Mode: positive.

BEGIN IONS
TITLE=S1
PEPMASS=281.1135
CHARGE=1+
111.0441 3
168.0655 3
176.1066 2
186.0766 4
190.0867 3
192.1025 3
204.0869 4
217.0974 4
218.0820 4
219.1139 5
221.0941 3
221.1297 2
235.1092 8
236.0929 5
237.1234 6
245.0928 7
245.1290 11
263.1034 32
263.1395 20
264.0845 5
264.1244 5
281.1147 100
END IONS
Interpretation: Precursor loses H2O to 263.1034, 2 H2O to 245.0928, CO2 to 237.1234, CH2O2 to 235.1092. Tentative composition C13H17N2O5+. The call may need more than this one scan. Confidence 0.64. RT 1.2 min.

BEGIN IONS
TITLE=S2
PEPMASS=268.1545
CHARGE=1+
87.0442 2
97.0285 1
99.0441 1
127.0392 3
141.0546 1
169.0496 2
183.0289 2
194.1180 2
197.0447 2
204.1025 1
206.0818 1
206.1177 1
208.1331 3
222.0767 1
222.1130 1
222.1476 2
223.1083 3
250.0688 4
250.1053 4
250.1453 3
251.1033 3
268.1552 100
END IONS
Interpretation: Precursor loses C2H6O to 222.1130, C2H4O2 to 208.1331. Tentative composition C14H22NO4+. Confidence 0.72. RT 1.1 min.

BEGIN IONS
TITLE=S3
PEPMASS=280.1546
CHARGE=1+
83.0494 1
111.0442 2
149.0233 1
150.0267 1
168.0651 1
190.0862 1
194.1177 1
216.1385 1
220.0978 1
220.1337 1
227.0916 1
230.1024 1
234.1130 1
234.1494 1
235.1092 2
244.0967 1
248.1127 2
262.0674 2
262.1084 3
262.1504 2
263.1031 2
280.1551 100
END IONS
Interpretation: Precursor loses CH2O2 to 234.1494, C2H6O to 234.1130, C2H4O2 to 220.1337, CH2O2 + H2O to 216.1385. Main product ions: 234.1494 C14H20NO2+, 234.1130 C13H16NO3+, 220.1337 C13H18NO2+, 149.0233 C8H5O3+, 111.0442 C6H7O2+, 83.0494 C5H7O+. Tentative composition C15H22NO4+. Confidence 0.77. RT 1.3 min.

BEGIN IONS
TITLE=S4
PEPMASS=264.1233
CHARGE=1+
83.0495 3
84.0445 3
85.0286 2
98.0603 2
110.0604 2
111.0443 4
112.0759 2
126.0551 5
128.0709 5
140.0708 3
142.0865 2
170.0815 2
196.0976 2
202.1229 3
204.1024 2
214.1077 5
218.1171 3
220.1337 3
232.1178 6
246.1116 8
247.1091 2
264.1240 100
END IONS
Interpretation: Precursor loses H2O to 246.1116, CO2 to 220.1337, CH2O2 to 218.1171, C2H4O2 to 204.1024. Assigned ions: 128.0709 C6H10NO2+, 126.0551 C6H8NO2+. Tentative composition C14H18NO4+. Confidence 0.88. RT 1.5 min.

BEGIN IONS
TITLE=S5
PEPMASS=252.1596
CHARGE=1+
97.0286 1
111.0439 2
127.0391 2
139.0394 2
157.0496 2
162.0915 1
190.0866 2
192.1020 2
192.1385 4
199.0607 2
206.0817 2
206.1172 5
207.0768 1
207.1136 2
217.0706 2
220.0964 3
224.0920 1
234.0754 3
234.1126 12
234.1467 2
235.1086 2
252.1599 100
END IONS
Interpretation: Precursor loses C2H6O to 206.1172, C2H4O2 to 192.1385. Main product ions: 206.1172 C12H16NO2+, 192.1385 C12H18NO+, 127.0391 C6H7O3+. Tentative composition C14H22NO3+. RT 1.1 min.

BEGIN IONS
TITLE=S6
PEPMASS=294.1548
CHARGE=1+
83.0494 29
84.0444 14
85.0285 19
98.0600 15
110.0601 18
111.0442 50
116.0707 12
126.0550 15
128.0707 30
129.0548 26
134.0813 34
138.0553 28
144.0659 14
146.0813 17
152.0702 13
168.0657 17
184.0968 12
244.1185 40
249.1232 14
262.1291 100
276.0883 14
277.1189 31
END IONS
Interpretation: Precursor loses CH4O to 262.1291. Ion C12H24NO7+, likely [M+H]+ of C12H23NO7; structure open. Confidence 0.74. RT 1.1 min.

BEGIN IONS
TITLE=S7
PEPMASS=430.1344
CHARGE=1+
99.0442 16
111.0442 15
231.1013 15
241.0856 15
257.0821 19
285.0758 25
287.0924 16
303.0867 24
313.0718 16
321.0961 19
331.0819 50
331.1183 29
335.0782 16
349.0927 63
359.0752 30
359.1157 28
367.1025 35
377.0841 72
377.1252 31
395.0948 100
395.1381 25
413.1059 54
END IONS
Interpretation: Peaks explained: 349.0927 C17H17O8+, 331.0819 C17H15O7+. Ion C18H24NO11+, likely [M+NH4]+ of C18H20O11; structure open. RT 1.4 min.

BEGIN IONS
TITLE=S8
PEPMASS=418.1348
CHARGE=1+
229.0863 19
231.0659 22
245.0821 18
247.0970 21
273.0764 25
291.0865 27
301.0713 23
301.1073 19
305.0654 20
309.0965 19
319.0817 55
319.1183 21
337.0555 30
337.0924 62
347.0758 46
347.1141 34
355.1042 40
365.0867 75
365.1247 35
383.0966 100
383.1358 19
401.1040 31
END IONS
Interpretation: Tentative composition C17H24NO11+. Confidence 0.85. RT 1.1 min.

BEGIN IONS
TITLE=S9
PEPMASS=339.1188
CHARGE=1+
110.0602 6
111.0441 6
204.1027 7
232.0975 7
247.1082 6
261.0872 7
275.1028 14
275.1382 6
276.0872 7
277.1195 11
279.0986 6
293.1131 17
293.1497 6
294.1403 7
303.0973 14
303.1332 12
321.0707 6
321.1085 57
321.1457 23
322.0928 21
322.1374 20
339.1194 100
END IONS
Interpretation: Precursor loses NH3 to 322.0928, H2O to 321.1085, 2 H2O to 303.0973, CH2O2 to 293.1131. Ion C15H19N2O7+, likely [M+H]+ of C15H18N2O7; structure open. Confidence 0.86. RT 1.1 min.

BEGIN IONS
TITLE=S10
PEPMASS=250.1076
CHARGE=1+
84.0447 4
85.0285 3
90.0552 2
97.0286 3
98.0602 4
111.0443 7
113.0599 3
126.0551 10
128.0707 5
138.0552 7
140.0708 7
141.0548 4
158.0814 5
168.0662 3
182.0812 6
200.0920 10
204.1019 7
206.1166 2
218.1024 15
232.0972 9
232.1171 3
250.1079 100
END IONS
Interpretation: Precursor loses H2O to 232.0972, CH2O2 to 204.1019. Assigned ions: 232.0972 C13H14NO3+, 204.1019 C12H14NO2+, 200.0920 C9H14NO4+, 126.0551 C6H8NO2+. Composition C13H16NO4+; not identified further. Confidence 0.99. RT 1.1 min.

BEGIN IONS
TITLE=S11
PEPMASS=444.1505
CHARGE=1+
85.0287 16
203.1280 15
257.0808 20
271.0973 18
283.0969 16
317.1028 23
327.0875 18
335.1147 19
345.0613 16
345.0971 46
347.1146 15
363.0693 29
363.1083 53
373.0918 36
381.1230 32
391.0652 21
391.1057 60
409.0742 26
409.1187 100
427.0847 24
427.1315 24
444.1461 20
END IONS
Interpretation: Ion C19H26NO11+, likely [M+NH4]+ of C19H22O11; structure open. Confidence 0.93. RT 1.1 min.

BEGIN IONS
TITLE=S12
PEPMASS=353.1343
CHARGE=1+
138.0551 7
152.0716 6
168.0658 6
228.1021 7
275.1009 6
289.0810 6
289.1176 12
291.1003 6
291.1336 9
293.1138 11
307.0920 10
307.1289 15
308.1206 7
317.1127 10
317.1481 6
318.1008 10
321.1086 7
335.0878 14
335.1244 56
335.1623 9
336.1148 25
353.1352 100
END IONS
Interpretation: Precursor loses H2O to 335.1244, CH2O2 to 307.1289, C2H4O2 to 293.1138, CH2O2 + H2O to 289.1176. Tentative composition C16H21N2O7+. This scan alone may not settle the call. Confidence 0.83. RT 1.4 min.

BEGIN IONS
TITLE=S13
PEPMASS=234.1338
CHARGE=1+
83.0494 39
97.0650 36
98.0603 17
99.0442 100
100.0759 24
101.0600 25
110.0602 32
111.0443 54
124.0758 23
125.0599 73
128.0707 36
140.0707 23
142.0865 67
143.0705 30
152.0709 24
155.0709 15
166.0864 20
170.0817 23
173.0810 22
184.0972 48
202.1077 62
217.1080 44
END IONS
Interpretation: Precursor loses NH3 to 217.1080, CH4O to 202.1077, C3H9NO2 to 143.0705. Tentatively N-(4-hydroxy-2,5-dimethoxy-6-methyloxan-3-yl)acetamide, COC1OC(C)C(OC)C(O)C1NC(C)=O or a related isomer (C10H19NO5, [M+H]+). Confidence 0.51. RT 1.4 min.

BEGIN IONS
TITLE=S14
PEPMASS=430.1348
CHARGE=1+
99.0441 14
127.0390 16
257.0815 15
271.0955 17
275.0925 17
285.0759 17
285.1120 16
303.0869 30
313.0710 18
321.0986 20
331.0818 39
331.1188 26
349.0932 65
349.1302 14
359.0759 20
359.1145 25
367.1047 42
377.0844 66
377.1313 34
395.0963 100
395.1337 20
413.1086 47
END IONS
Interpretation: Precursor loses NH3 to 413.1086. Composition C18H24NO11+; not identified further. Confidence 0.99. RT 1.1 min.

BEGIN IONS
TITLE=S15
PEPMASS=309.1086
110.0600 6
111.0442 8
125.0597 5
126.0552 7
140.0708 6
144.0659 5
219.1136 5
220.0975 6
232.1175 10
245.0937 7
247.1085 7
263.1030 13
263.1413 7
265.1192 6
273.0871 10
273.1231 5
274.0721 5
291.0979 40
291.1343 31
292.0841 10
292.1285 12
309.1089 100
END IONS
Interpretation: Precursor loses H2O to 291.0979, 2 H2O to 273.0871, CH2O2 to 263.1030, CH2O2 + H2O to 245.0937. Ion C14H17N2O6+, likely [M+H]+ of C14H16N2O6; structure open. Confidence 0.80. RT 1.3 min.

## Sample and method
Source given for the study: Ocean Environmental Samples
MS platform: Q Exactive
Method: Q Exactive
Title: 220420 EcoHABMBARI0421 EnvMetabOrbi
MassIVE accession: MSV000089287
